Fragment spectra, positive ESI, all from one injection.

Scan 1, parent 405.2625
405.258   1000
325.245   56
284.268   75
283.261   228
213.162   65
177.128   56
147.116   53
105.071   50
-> Best ion formula, uncertain: C22H38NaO5+. A better scan would help confirm this. Estimated probability 0.88. RT = 410 s.
Assigned peaks: 405.258 C22H38NaO5+ precursor | 283.261 C18H35O2+ (loss of C4H3NaO3) | 177.128 C12H17O+ | 147.116 C11H15+

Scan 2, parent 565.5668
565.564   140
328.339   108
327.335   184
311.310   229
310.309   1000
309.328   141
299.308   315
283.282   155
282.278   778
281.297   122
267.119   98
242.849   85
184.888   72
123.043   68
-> Best ion formula, uncertain: C36H73N2O2+. This spectrum alone may not be enough to confirm it. Estimated probability 0.83. RT = 586 s.
Structure candidates for C36H72N2O2 [M+H]+, most likely first: N-[2-(hexadecanoylamino)ethyl]octadecanamide, CCCCCCCCCCCCCCCCCC(=O)NCCNC(=O)CCCCCCCCCCCCCCC, p=0.11 | CCCCCCCCCCCCCCCC(=O)NCCN(CC)C(=O)CCCCCCCCCCCCCCC (in silico), p=0.05 | not listed, p=0.84
Assigned peaks: 565.564 C36H73N2O2+ precursor | 327.335 C20H43N2O+ | 310.309 C20H40NO+ | 282.278 C18H36NO+

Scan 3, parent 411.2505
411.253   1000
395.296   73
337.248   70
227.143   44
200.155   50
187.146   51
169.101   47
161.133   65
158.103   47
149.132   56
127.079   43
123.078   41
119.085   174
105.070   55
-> Neutral losses: C2H2O3 to 337.248. Low-mass fragments fit 169.101 C13H13+, 161.133 C12H17+, 149.132 C11H17+, 119.085 C9H11+, 105.070 C8H9+. RT = 355 s

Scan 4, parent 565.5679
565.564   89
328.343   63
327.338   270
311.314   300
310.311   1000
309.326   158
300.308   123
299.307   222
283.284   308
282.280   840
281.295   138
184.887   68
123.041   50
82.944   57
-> Likely N-[2-(hexadecanoylamino)ethyl]octadecanamide, CCCCCCCCCCCCCCCCCC(=O)NCCNC(=O)CCCCCCCCCCCCCCC or a close isomer (C36H72N2O2, [M+H]+). Likely class: Fatty Acyls. Estimated probability 0.73. RT = 588 s.
Structure candidates for C36H72N2O2 [M+H]+, most likely first: N-[2-(hexadecanoylamino)ethyl]octadecanamide, CCCCCCCCCCCCCCCCCC(=O)NCCNC(=O)CCCCCCCCCCCCCCC, p=0.73 | not listed, p=0.27
Assigned peaks: 565.564 C36H73N2O2+ precursor | 327.338 C20H43N2O+ | 310.311 C20H40NO+ | 309.326 C20H41N2+ | 282.280 C18H36NO+ | 281.295 C18H37N2+

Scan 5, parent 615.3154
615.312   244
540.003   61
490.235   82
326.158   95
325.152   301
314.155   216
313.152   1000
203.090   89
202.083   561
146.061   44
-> Likely Urobilinogen, CCC1=C(C)C(Cc2[nH]c(Cc3[nH]c(CC4NC(=O)C(C)=C4CC)c(C)c3CCC(=O)O)c(CCC(=O)O)c2C)NC1=O (C33H44N4O6, [M+Na]+). Likely class: Tetrapyrroles and derivatives. Estimated probability 0.72. RT = 328 s.
Structure candidates for C33H44N4O6 [M+Na]+, most likely first: Urobilinogen, CCC1=C(C)C(Cc2[nH]c(Cc3[nH]c(CC4NC(=O)C(C)=C4CC)c(C)c3CCC(=O)O)c(CCC(=O)O)c2C)NC1=O, p=0.72 | CCC1=C(C)C(Cc2[nH]c(Cc3[nH]c(CC4NC(=O)C(CC)=C4C)c(C)c3CCC(=O)O)c(CCC(=O)O)c2C)NC1=O, p=0.08 | not listed, p=0.20
Assigned peaks: 615.312 C33H44N4NaO6+ precursor | 202.083 C10H13NNaO2+ | 146.061 C9H8NO+

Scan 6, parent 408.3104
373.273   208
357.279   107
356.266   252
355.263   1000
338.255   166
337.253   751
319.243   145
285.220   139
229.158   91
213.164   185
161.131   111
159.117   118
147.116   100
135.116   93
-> Tentatively 7alpha-hydroxy-3-oxo-5beta-cholan-24-oate, CC(CCC(=O)O)C1CCC2C3C(O)CC4CC(=O)CCC4(C)C3CCC12C or a related isomer (C24H38O4, [M+NH4]+). Likely class: Steroids and steroid derivatives. Estimated probability 0.67. RT = 368 s.
Structure candidates for C24H38O4 [M+NH4]+, most likely first: 7alpha-hydroxy-3-oxo-5beta-cholan-24-oate, CC(CCC(=O)O)C1CCC2C3C(O)CC4CC(=O)CCC4(C)C3CCC12C, p=0.41 | 12alpha-hydroxy-3-oxo-5beta-cholan-24-oate, CC(CCC(=O)O)C1CCC2C3CCC4CC(=O)CCC4(C)C3CC(O)C12C, p=0.24 | 3beta-Hydroxy-11-oxo-5beta-cholan-24-oic Acid, CC(CCC(=O)O)C1CCC2C3CCC4CC(O)CCC4(C)C3C(=O)CC12C, p=0.06 | CC(CCC(=O)O)C1CCC2C3CC(=O)C4CC(O)CCC4(C)C3CCC12C, p=0.05 | not listed, p=0.24
Assigned peaks: 373.273 C24H37O3+ (loss of H2O + NH3) | 355.263 C24H35O2+ (loss of 2 H2O + NH3) | 337.253 C24H33O+ (loss of H9NO3) | 319.243 C24H31+ (loss of H11NO4) | 213.164 C16H21+ (loss of C8H21NO4) | 159.117 C12H15+ | 147.116 C11H15+ | 135.116 C10H15+

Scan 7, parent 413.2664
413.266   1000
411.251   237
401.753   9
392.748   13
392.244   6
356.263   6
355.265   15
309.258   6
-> Composition C24H38NaO4+; not identified further. RT = 347 s

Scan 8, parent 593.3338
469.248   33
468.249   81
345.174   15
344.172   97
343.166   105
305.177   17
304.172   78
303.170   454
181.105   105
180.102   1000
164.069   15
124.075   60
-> [M+H]+ of C33H44N4O6; best candidate, uncertain: Urobilinogen, CCC1=C(C)C(Cc2[nH]c(Cc3[nH]c(CC4NC(=O)C(C)=C4CC)c(C)c3CCC(=O)O)c(CCC(=O)O)c2C)NC1=O. Likely class: Tetrapyrroles and derivatives. Estimated probability 0.69. RT = 328 s.
Structure candidates for C33H44N4O6 [M+H]+, most likely first: Urobilinogen, CCC1=C(C)C(Cc2[nH]c(Cc3[nH]c(CC4NC(=O)C(C)=C4CC)c(C)c3CCC(=O)O)c(CCC(=O)O)c2C)NC1=O, p=0.69 | CCC1=C(C)C(Cc2[nH]c(Cc3[nH]c(CC4NC(=O)C(CC)=C4C)c(C)c3CCC(=O)O)c(CCC(=O)O)c2C)NC1=O, p=0.06 | not listed, p=0.25
Assigned peaks: 468.249 C26H34N3O5+ (loss of C7H11NO) | 303.170 C17H23N2O3+ | 180.102 C10H14NO2+ | 124.075 C7H10NO+

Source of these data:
Organism or sample type: Acinonyx jubatus
Mass spectrometer: maXis
Preparation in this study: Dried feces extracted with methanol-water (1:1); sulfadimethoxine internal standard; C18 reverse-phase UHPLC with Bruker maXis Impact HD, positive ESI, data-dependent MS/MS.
Sample: material: feces; time: DAY 74; health: healthy; method: C18 positive ESI maXis
Data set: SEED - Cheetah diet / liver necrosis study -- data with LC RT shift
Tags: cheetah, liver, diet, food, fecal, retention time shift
